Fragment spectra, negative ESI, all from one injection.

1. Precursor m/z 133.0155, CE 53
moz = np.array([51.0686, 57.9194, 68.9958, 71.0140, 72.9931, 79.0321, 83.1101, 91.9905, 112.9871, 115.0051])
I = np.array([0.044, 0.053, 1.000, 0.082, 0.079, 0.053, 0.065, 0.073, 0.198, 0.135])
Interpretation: Fragments with one fitting formula: 72.9931 C2HO3-, 71.0140 C3H3O2-. The spectrum may be mixed. tR 2.5 min.

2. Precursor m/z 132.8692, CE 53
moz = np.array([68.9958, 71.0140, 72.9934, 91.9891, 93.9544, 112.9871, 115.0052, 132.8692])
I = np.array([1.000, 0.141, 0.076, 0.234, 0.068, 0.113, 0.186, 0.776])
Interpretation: Unassigned. The spectrum may be mixed. tR 2.7 min.

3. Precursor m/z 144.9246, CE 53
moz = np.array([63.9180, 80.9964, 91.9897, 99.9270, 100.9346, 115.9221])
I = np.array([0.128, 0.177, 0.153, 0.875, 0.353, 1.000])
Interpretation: Likely inorganic or metal-containing ion. tR 2.7 min.

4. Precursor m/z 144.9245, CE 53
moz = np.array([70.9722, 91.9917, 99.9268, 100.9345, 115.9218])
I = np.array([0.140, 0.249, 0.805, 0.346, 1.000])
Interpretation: Likely inorganic or metal-containing ion. tR 3.2 min.

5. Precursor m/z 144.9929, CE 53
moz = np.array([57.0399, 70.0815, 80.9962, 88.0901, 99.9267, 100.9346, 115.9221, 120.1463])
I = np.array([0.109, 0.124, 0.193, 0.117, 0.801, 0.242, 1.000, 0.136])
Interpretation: Likely inorganic or metal-containing ion. The spectrum may be mixed. tR 3.2 min.

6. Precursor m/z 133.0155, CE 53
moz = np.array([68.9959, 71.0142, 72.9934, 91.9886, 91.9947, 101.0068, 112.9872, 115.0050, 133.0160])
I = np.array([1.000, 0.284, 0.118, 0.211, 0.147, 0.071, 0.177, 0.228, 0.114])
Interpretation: Tentative composition C5HN4O-. This scan alone may not settle the call. Some main peaks are unassigned, so the spectrum may be mixed. The spectrum may be mixed. tR 3.3 min.

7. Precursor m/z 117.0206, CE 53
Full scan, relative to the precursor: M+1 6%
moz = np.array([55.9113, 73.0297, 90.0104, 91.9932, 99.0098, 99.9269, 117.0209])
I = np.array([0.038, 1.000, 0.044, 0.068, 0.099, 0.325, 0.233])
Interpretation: Precursor loses CO2 to 73.0297. Fragments with one fitting formula: 73.0297 C3H5O2-. tR 3.4 min.

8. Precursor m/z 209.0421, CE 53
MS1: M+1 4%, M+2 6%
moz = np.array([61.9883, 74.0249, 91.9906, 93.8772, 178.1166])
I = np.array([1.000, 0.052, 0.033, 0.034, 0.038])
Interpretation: Fragments with one fitting formula: 74.0249 C2H4NO2-. Formula candidates: C5H9N2O7- 0.16. tR 3.5 min.

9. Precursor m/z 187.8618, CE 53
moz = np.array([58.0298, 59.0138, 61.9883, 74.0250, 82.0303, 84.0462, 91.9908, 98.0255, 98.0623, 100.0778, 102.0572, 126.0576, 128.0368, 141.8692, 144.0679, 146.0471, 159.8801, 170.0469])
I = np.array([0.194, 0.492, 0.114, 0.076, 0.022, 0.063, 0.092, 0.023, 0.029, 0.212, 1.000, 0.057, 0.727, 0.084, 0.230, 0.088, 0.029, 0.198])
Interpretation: No confident match or formula. The spectrum may be mixed. tR 3.5 min.

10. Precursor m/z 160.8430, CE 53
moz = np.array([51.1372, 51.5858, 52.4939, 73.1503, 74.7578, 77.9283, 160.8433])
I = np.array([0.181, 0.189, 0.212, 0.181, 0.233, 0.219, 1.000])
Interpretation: Likely inorganic or metal-containing ion. This scan alone may not settle the call. tR 3.6 min.

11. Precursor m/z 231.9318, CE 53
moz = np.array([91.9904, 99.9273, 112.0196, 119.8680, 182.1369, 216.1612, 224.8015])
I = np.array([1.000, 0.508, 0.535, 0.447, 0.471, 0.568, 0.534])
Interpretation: Likely inorganic or metal-containing ion. This scan alone may not settle the call. tR 3.9 min.

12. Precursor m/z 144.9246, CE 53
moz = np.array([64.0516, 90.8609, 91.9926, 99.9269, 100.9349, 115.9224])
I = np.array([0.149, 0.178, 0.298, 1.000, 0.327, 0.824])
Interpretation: Likely inorganic or metal-containing ion. tR 4.0 min.

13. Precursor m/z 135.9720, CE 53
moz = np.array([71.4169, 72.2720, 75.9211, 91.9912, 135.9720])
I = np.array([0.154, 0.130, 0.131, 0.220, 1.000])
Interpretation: Likely inorganic or metal-containing ion. This scan alone may not settle the call. tR 4.1 min.

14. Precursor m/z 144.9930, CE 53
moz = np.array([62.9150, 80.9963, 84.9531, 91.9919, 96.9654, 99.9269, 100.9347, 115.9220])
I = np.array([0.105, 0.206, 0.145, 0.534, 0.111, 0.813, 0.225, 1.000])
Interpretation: Likely inorganic or metal-containing ion. The spectrum may be mixed. tR 4.1 min.

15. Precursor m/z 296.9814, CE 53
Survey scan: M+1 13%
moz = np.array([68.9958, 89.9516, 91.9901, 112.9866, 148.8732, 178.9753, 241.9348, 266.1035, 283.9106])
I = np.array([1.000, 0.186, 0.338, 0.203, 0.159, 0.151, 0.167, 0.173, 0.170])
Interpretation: The ion is C5H4F6NaO6-. This ion alone may not settle the call. tR 4.2 min.

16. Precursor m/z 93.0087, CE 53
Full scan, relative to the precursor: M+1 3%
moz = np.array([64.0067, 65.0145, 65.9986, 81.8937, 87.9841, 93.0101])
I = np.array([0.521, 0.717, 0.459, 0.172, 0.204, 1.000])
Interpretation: Precursor loses HCN to 65.9986, CO to 65.0145. tR 4.2 min.

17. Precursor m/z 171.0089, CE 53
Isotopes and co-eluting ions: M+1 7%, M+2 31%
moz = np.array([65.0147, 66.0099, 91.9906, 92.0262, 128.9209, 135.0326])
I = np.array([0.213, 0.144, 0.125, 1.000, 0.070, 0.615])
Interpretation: Likely formula C5H5ClN4O ([M-H]-, ion C5H4ClN4O-). tR 4.5 min.
Structure candidates for C5H5ClN4O [M-H]-, most likely first: 6-amino-2-chloropyrimidine-4-carboxamide, NC(=O)c1cc(N)nc(Cl)n1 0.12; something else 0.88
Peak assignments: 65.0147 = C3HN2-; 92.0262 = C4H2N3- (loss of CH2ClNO)

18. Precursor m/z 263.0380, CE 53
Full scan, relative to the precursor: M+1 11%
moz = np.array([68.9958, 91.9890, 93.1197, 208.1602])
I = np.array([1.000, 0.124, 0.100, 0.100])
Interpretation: Tentative composition C7H10F3O7-. This ion alone may not settle the call. tR 4.7 min.
Peak assignments: 68.9958 = CF3-

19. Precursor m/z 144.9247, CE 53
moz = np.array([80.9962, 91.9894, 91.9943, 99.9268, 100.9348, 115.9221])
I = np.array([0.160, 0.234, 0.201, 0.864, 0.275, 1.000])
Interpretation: Likely inorganic or metal-containing ion. This scan alone may not settle the call. The spectrum may be mixed. tR 4.9 min.

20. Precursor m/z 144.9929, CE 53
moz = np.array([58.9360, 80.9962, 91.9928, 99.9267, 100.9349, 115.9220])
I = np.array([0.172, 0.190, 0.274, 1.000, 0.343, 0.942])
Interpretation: Likely inorganic or metal-containing ion. The spectrum may be mixed. tR 5.2 min.

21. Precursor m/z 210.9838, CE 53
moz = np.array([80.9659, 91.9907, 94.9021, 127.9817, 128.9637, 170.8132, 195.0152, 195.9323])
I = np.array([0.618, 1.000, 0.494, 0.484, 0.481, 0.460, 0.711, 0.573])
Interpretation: Likely inorganic or metal-containing ion. tR 5.2 min.

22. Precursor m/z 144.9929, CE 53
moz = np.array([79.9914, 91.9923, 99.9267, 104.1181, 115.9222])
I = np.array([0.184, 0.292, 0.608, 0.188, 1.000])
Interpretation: Likely inorganic or metal-containing ion. This scan alone may not settle the call. The spectrum may be mixed. tR 5.7 min.

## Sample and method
Mass spectrometer: Thermo Q Exactive Orbitrap
Study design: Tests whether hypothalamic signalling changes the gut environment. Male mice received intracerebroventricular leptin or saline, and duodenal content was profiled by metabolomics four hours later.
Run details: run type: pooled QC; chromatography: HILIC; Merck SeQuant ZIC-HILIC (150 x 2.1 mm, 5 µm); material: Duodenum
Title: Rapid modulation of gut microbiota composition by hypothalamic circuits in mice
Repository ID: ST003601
